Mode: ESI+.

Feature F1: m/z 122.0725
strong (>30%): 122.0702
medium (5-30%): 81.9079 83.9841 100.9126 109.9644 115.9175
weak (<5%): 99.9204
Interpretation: Reads as inorganic or metal-containing ion. This scan alone may not settle the call. Eluted at 3.4 min.

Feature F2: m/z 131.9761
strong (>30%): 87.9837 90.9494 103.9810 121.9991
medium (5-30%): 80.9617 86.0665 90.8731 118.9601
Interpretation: Reads as inorganic or metal-containing ion. Eluted at 3.5 min.

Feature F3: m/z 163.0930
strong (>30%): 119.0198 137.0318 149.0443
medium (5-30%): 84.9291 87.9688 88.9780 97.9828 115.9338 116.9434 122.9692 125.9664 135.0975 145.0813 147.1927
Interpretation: Mass differences fit H2O to 145.0813, CO to 135.0975. No formula scored well. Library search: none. Eluted at 3.8 min.

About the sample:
MS platform: maXis
Sample metadata: run type: blank
Dataset: 20200205 FecalKit LCMS Evaluation
MassIVE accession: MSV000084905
